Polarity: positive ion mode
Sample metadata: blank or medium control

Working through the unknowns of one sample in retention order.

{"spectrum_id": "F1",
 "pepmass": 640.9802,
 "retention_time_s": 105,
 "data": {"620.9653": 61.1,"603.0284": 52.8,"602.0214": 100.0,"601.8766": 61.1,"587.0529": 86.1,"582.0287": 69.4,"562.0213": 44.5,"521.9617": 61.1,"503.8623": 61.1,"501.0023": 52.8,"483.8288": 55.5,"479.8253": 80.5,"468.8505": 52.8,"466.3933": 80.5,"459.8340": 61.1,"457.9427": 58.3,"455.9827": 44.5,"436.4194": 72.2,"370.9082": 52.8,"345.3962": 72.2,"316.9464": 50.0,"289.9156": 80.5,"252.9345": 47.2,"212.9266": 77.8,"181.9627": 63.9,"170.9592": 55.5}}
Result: Likely inorganic or metal-containing ion. Estimated probability 0.65.

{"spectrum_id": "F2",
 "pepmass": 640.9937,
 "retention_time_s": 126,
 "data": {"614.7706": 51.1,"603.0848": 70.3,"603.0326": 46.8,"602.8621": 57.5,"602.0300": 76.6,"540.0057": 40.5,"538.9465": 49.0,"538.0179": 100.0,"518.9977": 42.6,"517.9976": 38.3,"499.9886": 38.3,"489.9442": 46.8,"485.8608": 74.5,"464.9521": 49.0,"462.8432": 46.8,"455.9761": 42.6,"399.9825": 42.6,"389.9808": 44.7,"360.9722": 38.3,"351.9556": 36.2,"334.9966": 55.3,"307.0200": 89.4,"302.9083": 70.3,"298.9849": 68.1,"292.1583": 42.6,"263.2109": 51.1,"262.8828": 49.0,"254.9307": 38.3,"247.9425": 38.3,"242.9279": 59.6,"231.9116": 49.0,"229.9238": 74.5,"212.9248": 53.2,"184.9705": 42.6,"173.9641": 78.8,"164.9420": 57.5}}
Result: Likely inorganic or metal-containing ion. Estimated probability 0.65.

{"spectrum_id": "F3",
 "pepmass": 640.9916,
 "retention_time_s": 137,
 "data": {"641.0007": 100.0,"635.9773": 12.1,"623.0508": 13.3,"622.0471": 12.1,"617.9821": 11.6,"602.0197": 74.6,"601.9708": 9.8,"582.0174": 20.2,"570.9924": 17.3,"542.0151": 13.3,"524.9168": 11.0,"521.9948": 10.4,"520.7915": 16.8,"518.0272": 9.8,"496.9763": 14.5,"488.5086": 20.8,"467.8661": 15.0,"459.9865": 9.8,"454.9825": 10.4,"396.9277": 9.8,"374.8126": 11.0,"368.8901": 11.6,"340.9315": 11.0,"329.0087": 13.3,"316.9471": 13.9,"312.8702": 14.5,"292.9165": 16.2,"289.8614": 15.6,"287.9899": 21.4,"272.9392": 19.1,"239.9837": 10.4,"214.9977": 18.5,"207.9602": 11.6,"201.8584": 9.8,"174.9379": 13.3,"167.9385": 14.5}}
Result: Likely inorganic or metal-containing ion. Estimated probability 0.65.

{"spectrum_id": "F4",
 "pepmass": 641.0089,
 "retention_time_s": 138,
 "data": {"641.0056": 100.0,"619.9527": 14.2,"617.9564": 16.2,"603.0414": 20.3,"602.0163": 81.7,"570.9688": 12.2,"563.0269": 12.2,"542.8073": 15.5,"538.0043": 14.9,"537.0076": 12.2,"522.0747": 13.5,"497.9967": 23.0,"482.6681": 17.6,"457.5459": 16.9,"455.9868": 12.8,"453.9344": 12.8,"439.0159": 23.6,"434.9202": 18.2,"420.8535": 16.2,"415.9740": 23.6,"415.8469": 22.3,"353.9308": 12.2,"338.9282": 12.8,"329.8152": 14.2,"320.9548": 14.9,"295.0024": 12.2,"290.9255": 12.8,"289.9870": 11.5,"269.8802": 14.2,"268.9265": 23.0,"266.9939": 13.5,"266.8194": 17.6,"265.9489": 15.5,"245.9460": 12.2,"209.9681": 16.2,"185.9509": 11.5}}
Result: Likely inorganic or metal-containing ion. Estimated probability 0.65.

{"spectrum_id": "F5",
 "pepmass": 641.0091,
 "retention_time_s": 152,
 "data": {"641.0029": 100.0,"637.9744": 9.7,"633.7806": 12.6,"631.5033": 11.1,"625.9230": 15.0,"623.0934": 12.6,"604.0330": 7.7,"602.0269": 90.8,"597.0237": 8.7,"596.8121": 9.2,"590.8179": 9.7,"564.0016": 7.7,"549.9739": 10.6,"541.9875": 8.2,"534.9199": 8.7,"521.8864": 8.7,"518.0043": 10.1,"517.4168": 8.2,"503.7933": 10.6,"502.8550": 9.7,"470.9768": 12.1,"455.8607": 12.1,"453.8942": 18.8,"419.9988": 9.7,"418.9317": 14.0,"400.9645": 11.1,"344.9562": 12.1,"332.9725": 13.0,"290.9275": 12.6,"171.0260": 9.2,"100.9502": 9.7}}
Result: Likely inorganic or metal-containing ion. Estimated probability 0.65.

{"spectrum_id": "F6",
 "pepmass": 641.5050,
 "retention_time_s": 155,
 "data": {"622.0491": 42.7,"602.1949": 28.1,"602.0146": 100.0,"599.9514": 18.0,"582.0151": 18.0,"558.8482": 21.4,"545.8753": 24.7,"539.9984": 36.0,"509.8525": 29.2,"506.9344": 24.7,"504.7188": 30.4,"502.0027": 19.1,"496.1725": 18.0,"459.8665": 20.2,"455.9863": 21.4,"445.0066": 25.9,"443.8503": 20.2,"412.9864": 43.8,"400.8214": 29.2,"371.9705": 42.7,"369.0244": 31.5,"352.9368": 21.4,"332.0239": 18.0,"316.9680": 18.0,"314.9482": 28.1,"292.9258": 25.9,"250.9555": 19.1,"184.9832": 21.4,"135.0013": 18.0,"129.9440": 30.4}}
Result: Likely inorganic or metal-containing ion. Estimated probability 0.65.

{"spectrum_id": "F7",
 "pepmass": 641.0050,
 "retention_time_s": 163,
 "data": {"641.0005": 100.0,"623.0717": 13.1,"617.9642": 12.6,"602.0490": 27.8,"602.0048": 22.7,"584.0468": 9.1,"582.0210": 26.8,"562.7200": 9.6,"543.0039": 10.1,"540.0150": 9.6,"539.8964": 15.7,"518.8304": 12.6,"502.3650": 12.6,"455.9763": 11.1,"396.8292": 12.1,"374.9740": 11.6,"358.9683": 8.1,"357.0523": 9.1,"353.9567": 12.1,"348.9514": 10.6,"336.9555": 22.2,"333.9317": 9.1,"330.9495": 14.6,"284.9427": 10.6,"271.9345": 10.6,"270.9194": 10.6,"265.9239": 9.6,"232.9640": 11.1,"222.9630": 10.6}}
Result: Likely inorganic or metal-containing ion. Estimated probability 0.65.

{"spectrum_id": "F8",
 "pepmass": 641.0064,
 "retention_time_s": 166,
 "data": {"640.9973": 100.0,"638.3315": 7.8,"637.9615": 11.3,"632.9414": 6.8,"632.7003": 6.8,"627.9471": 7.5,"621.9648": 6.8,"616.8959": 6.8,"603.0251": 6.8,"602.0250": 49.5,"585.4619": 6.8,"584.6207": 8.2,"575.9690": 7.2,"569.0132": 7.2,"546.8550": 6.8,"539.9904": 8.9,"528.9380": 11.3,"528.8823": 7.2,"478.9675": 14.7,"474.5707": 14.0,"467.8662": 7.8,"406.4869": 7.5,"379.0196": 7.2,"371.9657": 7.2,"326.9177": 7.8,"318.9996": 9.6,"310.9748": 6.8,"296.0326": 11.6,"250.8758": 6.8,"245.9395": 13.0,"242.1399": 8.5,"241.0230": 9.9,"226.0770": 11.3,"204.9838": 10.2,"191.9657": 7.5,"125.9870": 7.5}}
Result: Likely inorganic or metal-containing ion. Estimated probability 0.65.

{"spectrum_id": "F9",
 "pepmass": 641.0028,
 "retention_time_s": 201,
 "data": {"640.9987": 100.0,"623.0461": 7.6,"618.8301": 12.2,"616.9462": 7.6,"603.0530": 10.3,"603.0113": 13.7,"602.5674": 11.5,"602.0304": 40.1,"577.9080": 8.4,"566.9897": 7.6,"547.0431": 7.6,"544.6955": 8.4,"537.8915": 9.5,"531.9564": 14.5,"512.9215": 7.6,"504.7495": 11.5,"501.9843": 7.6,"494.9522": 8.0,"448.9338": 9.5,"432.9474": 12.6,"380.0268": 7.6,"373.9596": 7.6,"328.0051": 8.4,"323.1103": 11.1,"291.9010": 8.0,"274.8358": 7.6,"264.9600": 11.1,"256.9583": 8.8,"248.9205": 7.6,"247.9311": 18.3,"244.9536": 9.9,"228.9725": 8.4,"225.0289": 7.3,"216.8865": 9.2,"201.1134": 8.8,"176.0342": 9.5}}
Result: Likely inorganic or metal-containing ion. Estimated probability 0.65.

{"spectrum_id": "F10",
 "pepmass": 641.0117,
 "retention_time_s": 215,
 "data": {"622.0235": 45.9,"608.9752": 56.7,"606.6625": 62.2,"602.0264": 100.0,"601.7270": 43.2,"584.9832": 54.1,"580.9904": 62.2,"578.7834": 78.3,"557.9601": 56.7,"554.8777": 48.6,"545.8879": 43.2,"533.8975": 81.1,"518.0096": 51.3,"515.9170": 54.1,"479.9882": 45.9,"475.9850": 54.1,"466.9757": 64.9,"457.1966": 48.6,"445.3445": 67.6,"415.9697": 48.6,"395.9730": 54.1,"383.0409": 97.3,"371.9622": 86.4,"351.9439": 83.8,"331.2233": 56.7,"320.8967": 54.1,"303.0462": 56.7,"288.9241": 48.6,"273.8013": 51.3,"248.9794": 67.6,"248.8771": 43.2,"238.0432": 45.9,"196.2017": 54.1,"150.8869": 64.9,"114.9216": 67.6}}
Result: Likely inorganic or metal-containing ion. Estimated probability 0.65.

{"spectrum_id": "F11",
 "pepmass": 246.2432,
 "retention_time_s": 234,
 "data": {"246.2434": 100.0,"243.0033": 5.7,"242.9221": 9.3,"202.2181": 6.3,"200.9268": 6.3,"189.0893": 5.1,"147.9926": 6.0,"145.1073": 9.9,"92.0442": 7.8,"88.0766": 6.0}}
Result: Ion formula probably C14H32NO2+.

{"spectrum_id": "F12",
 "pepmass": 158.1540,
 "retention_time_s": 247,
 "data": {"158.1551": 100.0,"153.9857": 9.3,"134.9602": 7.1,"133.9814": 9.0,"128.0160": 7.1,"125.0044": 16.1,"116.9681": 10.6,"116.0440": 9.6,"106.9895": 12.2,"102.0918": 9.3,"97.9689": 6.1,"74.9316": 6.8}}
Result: Ion formula probably C9H20NO+.

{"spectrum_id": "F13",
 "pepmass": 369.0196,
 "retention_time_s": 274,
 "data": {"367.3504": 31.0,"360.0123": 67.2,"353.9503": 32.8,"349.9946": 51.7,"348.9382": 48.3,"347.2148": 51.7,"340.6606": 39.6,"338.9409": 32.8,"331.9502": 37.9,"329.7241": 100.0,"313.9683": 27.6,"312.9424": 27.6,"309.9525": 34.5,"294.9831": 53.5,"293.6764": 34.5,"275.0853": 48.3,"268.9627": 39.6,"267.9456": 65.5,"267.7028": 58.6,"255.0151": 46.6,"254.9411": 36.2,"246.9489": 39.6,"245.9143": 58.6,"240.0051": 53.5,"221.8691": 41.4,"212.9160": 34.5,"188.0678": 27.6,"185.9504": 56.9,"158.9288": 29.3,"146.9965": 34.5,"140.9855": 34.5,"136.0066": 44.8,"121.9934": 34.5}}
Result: Likely inorganic or metal-containing ion. Estimated probability 0.65.

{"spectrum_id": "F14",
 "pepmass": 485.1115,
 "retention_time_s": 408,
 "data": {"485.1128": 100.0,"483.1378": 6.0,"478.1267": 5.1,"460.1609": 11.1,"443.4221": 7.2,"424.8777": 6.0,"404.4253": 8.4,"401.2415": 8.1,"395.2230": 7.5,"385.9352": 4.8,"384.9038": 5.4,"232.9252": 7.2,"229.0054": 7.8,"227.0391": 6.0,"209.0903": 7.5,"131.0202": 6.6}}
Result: Ion formula probably C23H21F3N2NaO3S+. This ion alone may not settle the call.

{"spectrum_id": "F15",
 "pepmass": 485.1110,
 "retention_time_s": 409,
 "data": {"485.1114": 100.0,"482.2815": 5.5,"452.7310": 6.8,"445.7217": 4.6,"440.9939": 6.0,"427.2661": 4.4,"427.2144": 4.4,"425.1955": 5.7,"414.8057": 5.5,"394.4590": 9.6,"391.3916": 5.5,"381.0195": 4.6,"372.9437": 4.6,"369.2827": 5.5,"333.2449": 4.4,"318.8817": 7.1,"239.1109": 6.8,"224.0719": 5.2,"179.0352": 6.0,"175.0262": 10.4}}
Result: Ion formula probably C23H21F3N2NaO3S+. This ion alone may not settle the call.
